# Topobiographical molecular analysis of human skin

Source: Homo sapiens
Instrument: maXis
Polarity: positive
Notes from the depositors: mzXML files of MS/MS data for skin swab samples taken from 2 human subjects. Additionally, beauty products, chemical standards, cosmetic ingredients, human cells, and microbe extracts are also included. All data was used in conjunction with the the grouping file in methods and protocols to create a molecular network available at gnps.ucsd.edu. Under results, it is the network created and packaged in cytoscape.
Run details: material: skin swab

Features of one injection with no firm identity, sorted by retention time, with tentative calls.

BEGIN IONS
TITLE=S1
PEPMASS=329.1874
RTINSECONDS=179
105.0367 173
127.0734 99 C7H11O2+
133.0868 198
138.1317 92
141.0918 81 C8H13O2+
149.0601 999 C9H9O2+
150.0651 95
155.0685 73 C8H11O3+
166.0945 88
167.0843 77 C13H11+
171.0968 92
191.0755 81
204.0832 77
211.0752 84 C14H11O2+
232.1282 77
237.0886 81 C16H13O2+ (loss of C3H12N2O)
247.1369 99
253.1619 81
255.1143 77 C15H15N2O2+ (loss of C4H10O)
265.1964 88
266.0648 92
268.2780 77
274.1225 92
286.2795 84
291.1952 121
293.1102 92
294.1237 95
301.8597 88
307.1646 107
310.0917 92
311.1269 231
315.1221 77
318.1967 154
319.0981 169
327.1762 154
329.1878 81 C19H25N2O3+ (precursor)
END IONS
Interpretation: Tentative composition C19H25N2O3+.

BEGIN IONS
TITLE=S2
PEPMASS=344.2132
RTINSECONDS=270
105.0338 72
117.0742 19
163.0754 168
164.0775 44
193.1368 20
194.1024 23
195.1071 16
197.0943 17
208.1031 23
220.1221 17
221.1054 50 C15H13N2+
222.1155 72
223.1230 24 C15H15N2+
226.2149 28
237.1383 18 C16H17N2+
243.1075 30
257.1165 43
258.1275 30 C19H16N+ (loss of C4H10N2)
270.1288 45 C20H16N+ (loss of C3H10N2)
271.1288 19
284.1419 18 C21H18N+ (loss of C2H8N2)
285.1374 54 C20H17N2+ (loss of C3H9N)
286.1411 18
287.1566 29
297.1355 33
299.1508 22 C21H19N2+ (loss of C2H7N)
300.1602 22
301.1674 35 C21H21N2+ (loss of C2H5N)
307.1848 17
311.0482 19
313.1595 97
314.1645 44
328.1807 214 C22H22N3+ (loss of CH4)
329.1854 99
332.1499 17
344.2128 999 C23H26N3+ (precursor)
END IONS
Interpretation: Tentatively Methyl violet 2B free base, CN(C)c1ccc(C(=C2C=CC(=N)C=C2)c2ccc(N(C)C)cc2)cc1 (C23H25N3, [M+H]+).
Chance of each structure for C23H25N3 [M+H]+: 69% Methyl violet 2B free base, CN(C)c1ccc(C(=C2C=CC(=N)C=C2)c2ccc(N(C)C)cc2)cc1; 31% something else

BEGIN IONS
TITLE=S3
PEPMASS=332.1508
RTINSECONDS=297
105.0349 214
106.0395 69
109.1017 78 C8H13+
119.0856 78 C9H11+
120.9102 63
122.0651 63
147.1177 78 C11H15+
149.0594 999 C9H9O2+
150.0649 106
151.0653 60
161.1295 57
177.9890 57
211.9833 57
217.1196 60 C14H17O2+
238.1248 60
245.0688 63
259.1281 69
264.2703 69
265.2707 66
271.2299 75
277.2113 57
281.1788 57
281.2088 57
287.0536 57
294.2820 420
305.1745 94
309.1469 72
312.3117 81
323.2169 66
330.3085 75
END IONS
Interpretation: Tentative composition C18H22NO5+.

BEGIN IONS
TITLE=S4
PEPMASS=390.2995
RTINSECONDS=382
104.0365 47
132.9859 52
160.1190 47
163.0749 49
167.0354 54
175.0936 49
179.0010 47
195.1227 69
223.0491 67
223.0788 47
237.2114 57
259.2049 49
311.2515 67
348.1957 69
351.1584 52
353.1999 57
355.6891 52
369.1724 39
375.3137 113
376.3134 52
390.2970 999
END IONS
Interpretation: Tentative composition C22H41NNaO3+. This ion alone may not settle the call.

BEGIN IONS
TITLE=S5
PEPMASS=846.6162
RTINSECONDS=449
123.1153 31 C9H15+
133.0846 29
140.0758 39
175.1543 29
177.1162 34
178.1138 42
184.0722 29 C5H15NO4P+
265.1609 29 C12H25O6+
281.1057 33
281.2475 62 C18H33O2+
283.2632 721 C18H35O2+
284.2689 168
285.2691 53
293.1358 36 C16H21O5+
311.9502 37
337.1996 39 C19H29O5+
361.1966 29
395.2421 29 C22H35O6+
449.1322 37
480.9633 36
515.2913 43 C23H48O10P+
523.9387 29
531.3007 29
532.3507 29
535.0791 36
544.1268 40
553.3392 29
616.8813 31
620.9076 33
621.1851 36
641.8850 31
644.3204 31
794.0583 39
808.0079 42
829.5897 104 C46H86O10P+ (loss of NH3)
846.6117 999 C46H89NO10P+ (precursor)
END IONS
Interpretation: Tentative composition C46H89NO10P+. This scan alone may not settle the call.

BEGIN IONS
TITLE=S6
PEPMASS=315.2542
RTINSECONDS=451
101.0620 58
105.0328 177 C7H5O+
111.0434 459 C6H7O2+
112.0539 81
129.0060 61
129.0541 999 C6H9O3+
130.0578 180
131.0631 73
131.0852 58 C10H11+
147.0707 78
149.0591 613
150.0624 61
152.0813 64
154.9982 64
182.1217 58
213.1495 349 C12H21O3+
214.1509 116
275.8238 55
281.2224 64
287.1179 58
END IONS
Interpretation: Tentatively dihexyl hexanedioate, CCCCCCOC(=O)CCCCC(=O)OCCCCCC or a related isomer (C18H34O4, [M+H]+).
Chance of each structure for C18H34O4 [M+H]+: 41% dihexyl hexanedioate, CCCCCCOC(=O)CCCCC(=O)OCCCCCC; 59% something else

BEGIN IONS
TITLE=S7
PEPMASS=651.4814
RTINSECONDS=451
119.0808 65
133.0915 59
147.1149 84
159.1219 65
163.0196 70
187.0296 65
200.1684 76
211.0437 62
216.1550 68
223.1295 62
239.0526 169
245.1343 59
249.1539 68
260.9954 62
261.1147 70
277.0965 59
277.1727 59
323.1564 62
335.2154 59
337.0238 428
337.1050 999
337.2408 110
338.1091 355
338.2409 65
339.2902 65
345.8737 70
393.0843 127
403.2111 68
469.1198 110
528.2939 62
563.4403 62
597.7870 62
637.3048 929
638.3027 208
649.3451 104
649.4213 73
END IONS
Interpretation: The ion is C36H68NaO8+. This scan alone may not settle the call.
